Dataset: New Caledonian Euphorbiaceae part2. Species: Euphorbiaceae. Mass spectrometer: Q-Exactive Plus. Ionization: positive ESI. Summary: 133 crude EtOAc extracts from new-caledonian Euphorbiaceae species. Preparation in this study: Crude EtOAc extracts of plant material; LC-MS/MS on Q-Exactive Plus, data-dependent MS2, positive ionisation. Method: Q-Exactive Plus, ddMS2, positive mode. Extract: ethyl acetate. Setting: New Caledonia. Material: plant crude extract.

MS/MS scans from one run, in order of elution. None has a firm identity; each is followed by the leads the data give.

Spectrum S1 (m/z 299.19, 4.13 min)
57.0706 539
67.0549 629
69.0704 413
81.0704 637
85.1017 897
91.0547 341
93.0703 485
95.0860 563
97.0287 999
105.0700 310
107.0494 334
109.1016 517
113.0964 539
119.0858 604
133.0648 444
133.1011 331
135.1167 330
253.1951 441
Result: Low-mass fragments fit 133.1011 C10H13+, 119.0858 C9H11+, 113.0964 C7H13O+, 109.1016 C8H13+, 107.0494 C7H7O+, 105.0700 C8H9+, 97.0287 C5H5O2+, 95.0860 C7H11+, 93.0703 C7H9+, 91.0547 C7H7+, 85.1017 C6H13+, 81.0704 C6H9+, 69.0704 C5H9+, 67.0549 C5H7+. Commonly read as 91.0547 (benzyl or tropylium), though other structures fit. No confident formula. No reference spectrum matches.

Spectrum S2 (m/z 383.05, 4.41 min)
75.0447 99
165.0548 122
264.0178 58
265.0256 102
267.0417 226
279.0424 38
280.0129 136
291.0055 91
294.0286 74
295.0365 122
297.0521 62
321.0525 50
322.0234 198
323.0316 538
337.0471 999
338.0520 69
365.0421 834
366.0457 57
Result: Low-mass fragments fit 75.0447 C3H7O2+. No confident formula. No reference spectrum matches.

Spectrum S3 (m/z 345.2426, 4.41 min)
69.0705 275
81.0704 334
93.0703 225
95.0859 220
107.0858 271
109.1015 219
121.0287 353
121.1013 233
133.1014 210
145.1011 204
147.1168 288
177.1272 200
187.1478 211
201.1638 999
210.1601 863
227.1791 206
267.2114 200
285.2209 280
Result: Low-mass fragments fit 147.1168 C11H15+, 145.1011 C11H13+, 133.1014 C10H13+, 109.1015 C8H13+, 107.0858 C8H11+, 95.0859 C7H11+, 93.0703 C7H9+, 81.0704 C6H9+, 69.0705 C5H9+. No confident formula. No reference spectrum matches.

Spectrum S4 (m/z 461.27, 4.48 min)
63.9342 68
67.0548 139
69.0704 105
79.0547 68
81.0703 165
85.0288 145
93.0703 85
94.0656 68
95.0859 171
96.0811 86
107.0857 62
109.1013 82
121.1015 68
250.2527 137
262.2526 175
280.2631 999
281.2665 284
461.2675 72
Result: Low-mass fragments fit 109.1013 C8H13+, 107.0857 C8H11+, 96.0811 C6H10N+, 95.0859 C7H11+, 94.0656 C6H8N+, 93.0703 C7H9+, 85.0288 C4H5O2+, 81.0703 C6H9+, 79.0547 C6H7+, 69.0704 C5H9+, 67.0548 C5H7+. No confident formula. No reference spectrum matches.

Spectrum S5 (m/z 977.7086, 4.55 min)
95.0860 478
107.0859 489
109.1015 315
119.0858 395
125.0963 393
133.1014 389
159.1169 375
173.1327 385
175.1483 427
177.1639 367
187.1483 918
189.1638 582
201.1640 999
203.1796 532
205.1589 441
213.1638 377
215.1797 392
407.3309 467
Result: Low-mass fragments fit 173.1327 C13H17+, 159.1169 C12H15+, 133.1014 C10H13+, 125.0963 C8H13O+, 119.0858 C9H11+, 109.1015 C8H13+, 107.0859 C8H11+, 95.0860 C7H11+. No confident formula. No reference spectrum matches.

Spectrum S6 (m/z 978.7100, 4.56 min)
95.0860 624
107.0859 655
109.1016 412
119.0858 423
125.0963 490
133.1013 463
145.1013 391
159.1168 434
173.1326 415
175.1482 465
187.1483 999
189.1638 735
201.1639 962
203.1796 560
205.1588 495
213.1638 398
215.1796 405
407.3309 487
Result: The ion is C60H97O10+. What was isolated is the M+1 isotope of that ion.

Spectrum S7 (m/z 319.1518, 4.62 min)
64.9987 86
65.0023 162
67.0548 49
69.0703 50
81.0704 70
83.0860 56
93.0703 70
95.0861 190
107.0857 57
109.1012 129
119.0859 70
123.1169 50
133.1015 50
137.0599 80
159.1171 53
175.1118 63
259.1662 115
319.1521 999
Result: Low-mass fragments fit 159.1171 C12H15+, 133.1015 C10H13+, 123.1169 C9H15+, 119.0859 C9H11+, 109.1012 C8H13+, 107.0857 C8H11+, 95.0861 C7H11+, 93.0703 C7H9+, 83.0860 C6H11+, 81.0704 C6H9+, 69.0703 C5H9+, 67.0548 C5H7+. No confident formula. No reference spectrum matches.

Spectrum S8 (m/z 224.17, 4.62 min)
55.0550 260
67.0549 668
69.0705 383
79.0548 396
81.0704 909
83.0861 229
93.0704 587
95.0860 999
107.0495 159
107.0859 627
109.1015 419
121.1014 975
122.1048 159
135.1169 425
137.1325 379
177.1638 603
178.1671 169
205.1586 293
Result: No confident formula. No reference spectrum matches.

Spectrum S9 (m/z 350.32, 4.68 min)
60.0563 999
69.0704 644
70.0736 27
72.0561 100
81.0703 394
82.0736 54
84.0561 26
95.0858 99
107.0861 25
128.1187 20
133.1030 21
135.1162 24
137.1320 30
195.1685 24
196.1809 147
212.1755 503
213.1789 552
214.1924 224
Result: Low-mass fragments fit 95.0858 C7H11+, 81.0703 C6H9+, 72.0561 C2H6N3+, 69.0704 C5H9+. No confident formula. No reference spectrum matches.

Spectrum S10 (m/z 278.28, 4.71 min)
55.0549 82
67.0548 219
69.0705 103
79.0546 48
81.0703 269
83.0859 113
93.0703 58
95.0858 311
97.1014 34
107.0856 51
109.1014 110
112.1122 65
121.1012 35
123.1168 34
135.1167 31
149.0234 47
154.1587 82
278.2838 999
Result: Low-mass fragments fit 69.0705 C5H9+, 67.0548 C5H7+, 55.0549 C4H7+. No confident formula. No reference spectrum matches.

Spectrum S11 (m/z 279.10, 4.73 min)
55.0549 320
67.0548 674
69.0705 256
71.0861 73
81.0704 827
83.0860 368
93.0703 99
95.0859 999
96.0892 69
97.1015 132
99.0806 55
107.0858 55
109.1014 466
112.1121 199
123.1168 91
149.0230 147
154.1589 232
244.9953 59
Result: Low-mass fragments fit 123.1168 C9H15+, 112.1121 C7H14N+, 109.1014 C8H13+, 107.0858 C8H11+, 99.0806 C6H11O+, 97.1015 C7H13+, 95.0859 C7H11+, 93.0703 C7H9+, 83.0860 C6H11+, 81.0704 C6H9+, 71.0861 C5H11+, 69.0705 C5H9+, 67.0548 C5H7+, 55.0549 C4H7+. No confident formula. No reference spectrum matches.

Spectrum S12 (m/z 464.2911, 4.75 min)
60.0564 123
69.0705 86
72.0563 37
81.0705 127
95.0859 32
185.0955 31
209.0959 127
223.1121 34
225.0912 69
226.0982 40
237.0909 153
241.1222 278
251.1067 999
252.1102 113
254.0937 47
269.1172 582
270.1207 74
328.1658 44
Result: Low-mass fragments fit 81.0705 C6H9+, 69.0705 C5H9+. No confident formula. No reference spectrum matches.

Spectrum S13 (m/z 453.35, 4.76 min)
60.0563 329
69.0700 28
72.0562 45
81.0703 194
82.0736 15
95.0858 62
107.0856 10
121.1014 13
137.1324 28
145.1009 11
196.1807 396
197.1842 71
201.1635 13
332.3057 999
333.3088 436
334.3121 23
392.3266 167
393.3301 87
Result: Low-mass fragments fit 95.0858 C7H11+, 81.0703 C6H9+. No confident formula. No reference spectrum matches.

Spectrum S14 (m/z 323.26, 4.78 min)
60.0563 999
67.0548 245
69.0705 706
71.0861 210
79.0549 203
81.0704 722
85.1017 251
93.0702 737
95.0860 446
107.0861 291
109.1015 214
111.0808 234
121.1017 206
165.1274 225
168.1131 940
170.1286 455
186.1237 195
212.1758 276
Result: Low-mass fragments fit 165.1274 C11H17O+, 111.0808 C7H11O+, 109.1015 C8H13+, 107.0861 C8H11+, 95.0860 C7H11+, 93.0702 C7H9+, 85.1017 C6H13+, 81.0704 C6H9+, 79.0549 C6H7+, 71.0861 C5H11+, 69.0705 C5H9+, 67.0548 C5H7+. No confident formula. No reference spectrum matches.

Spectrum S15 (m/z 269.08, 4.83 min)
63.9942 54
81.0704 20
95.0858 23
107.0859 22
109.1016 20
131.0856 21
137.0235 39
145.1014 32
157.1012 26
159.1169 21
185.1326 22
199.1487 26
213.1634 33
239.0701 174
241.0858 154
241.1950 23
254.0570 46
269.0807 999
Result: Low-mass fragments fit 157.1012 C12H13+, 145.1014 C11H13+, 131.0856 C10H11+, 109.1016 C8H13+, 107.0859 C8H11+, 95.0858 C7H11+, 81.0704 C6H9+. No confident formula. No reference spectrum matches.
